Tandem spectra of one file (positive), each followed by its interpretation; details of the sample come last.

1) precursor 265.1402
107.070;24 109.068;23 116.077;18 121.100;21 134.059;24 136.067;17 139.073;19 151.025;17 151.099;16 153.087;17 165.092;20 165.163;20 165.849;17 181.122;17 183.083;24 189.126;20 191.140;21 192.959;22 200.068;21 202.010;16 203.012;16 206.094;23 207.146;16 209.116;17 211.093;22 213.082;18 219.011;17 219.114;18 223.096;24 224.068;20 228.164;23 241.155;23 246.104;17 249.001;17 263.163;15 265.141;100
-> Losses from the precursor: C2H2O3 to 191.140. Low-mass fragments fit 165.163 C12H21+, 107.070 C4H11O3+. No confident formula. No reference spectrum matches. Elutes at 59 s.

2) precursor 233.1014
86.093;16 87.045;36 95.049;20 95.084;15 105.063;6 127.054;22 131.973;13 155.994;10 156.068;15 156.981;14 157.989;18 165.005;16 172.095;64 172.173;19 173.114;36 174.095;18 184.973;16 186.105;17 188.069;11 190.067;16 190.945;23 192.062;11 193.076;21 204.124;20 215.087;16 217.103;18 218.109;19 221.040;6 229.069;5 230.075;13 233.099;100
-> Low-mass fragments fit 87.045 C4H7O2+. No confident formula. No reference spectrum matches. Elutes at 63 s.

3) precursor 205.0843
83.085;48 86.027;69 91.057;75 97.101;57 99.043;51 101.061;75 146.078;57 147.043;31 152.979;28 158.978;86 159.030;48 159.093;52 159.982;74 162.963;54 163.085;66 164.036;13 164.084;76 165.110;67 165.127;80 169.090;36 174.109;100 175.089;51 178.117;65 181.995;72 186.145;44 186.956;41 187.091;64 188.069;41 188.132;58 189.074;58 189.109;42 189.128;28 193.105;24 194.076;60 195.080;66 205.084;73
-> Low-mass fragments fit 97.101 C7H13+, 83.085 C6H11+. No confident formula. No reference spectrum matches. Elutes at 68 s.

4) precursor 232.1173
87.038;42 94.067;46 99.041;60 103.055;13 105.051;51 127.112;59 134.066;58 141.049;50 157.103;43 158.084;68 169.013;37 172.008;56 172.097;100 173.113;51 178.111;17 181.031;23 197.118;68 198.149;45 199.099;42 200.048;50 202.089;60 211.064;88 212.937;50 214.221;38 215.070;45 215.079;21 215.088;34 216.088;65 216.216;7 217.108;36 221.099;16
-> Tentative composition C10H18NO5+. This scan alone may not settle the call. Much of the strong signal is not assigned to this ion. Elutes at 76 s.

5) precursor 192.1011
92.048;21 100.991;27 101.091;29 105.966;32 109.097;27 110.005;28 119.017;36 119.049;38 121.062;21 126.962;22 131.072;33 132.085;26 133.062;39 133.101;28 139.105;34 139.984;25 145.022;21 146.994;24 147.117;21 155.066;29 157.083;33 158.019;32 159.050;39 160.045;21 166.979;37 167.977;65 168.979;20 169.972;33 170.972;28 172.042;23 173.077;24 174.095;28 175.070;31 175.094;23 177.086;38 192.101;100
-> Tentative composition C11H14NO2+. This scan alone may not settle the call. Much of the strong signal is not assigned to this ion. Elutes at 79 s.

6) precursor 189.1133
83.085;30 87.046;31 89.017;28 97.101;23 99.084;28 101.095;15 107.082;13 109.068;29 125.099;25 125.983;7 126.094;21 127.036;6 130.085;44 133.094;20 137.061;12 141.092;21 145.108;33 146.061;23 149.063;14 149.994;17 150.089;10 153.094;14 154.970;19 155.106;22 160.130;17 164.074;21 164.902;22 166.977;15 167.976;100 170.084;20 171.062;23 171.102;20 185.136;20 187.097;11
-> Tentative composition C9H17O4+. This scan alone may not settle the call. Much of the strong signal is not assigned to this ion. Elutes at 81 s.

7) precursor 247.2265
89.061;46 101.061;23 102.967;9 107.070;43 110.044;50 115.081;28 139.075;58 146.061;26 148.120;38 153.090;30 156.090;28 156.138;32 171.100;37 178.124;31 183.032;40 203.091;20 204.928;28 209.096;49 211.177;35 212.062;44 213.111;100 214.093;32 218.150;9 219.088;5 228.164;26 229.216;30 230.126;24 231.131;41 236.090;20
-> Losses from the precursor: H2O to 229.216. Low-mass fragments fit 107.070 C4H11O3+. No confident formula. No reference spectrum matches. Elutes at 81 s.

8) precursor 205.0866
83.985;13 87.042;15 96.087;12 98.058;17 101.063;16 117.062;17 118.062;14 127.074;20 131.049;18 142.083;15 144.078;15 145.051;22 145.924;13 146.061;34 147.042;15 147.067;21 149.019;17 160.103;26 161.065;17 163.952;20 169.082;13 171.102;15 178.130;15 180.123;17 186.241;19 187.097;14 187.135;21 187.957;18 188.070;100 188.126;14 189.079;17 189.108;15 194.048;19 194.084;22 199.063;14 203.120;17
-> Tentative composition C12H13O3+. The call may need more than this one scan. Much of the strong signal is not assigned to this ion. Elutes at 109 s.

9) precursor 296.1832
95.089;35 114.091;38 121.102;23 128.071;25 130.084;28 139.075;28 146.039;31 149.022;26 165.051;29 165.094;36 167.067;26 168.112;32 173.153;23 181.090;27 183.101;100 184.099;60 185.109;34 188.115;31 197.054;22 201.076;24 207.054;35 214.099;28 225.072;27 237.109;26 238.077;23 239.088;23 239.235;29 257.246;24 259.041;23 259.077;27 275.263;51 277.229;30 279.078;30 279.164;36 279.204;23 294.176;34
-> Losses from the precursor: C3H9N to 237.109. Low-mass fragments fit 128.071 C6H10NO2+. No confident formula. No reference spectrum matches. Elutes at 113 s.

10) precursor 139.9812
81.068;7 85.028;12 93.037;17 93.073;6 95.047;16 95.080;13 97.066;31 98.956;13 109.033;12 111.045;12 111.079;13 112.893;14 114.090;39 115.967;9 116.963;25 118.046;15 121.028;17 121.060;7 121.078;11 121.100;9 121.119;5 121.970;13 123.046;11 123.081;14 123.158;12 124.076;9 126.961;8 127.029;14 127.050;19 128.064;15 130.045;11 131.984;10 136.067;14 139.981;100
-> Losses from the precursor: H2O to 121.970. No confident formula. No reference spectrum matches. Elutes at 114 s.

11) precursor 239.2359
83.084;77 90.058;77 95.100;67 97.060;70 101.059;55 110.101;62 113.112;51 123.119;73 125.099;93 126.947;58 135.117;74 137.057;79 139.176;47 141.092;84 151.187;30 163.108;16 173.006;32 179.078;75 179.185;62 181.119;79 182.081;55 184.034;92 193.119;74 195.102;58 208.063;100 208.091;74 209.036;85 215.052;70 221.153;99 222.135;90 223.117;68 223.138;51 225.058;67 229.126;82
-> Tentative composition C16H31O+. This scan alone may not settle the call. Much of the strong signal is not assigned to this ion. Elutes at 135 s.

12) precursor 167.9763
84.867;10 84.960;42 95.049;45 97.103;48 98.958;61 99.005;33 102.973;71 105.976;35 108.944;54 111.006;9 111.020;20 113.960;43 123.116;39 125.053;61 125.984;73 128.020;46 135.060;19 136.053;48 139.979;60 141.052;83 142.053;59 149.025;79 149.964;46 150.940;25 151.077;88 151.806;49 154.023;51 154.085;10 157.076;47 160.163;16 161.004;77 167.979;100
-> No confident formula. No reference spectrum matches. Elutes at 135 s.

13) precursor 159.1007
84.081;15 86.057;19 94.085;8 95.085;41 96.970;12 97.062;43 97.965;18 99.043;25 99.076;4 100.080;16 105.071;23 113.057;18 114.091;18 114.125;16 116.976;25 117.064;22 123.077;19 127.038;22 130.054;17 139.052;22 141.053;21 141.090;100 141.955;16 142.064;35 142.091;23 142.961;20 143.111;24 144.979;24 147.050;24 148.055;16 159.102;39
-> Losses from the precursor: H2O to 141.090, C2H6O to 113.057, CH2O2 + H2O to 95.085. Low-mass fragments fit 84.081 C5H10N+. No confident formula. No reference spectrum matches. Elutes at 145 s.

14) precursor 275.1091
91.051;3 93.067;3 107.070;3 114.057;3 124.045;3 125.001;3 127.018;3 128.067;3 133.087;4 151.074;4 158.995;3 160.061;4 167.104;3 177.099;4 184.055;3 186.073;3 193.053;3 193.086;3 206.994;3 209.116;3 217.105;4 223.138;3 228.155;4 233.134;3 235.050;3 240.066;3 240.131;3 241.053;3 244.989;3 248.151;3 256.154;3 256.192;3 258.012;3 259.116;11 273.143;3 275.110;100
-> Low-mass fragments fit 107.070 C4H11O3+. No confident formula. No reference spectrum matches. Elutes at 148 s.

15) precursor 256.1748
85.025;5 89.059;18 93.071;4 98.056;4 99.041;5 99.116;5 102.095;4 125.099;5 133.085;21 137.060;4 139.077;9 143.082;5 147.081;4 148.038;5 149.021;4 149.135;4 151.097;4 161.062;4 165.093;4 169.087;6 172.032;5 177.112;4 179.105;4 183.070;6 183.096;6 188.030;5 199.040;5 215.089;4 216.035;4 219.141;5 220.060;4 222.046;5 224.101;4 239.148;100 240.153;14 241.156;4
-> Losses from the precursor: NH3 to 239.148. No confident formula. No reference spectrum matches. Elutes at 148 s.

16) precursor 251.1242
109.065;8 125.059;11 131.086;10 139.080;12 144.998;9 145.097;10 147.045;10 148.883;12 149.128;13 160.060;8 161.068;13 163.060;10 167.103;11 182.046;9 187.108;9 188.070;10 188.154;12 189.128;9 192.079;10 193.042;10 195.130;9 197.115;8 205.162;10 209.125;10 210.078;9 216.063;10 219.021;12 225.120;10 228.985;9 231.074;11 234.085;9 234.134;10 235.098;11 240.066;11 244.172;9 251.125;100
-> Tentative composition C12H20NaO4+. This scan alone may not settle the call. Elutes at 151 s.

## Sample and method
Listed for the study as a whole: Homo sapiens, environmental samples
Mass spectrometer: maXis
Preparation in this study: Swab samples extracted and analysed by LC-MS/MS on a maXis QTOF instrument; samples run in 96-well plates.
This injection: material: house wall surface
Dataset: Amazon skin and environmental samples
Tags: Amazon, skin, environment
MassIVE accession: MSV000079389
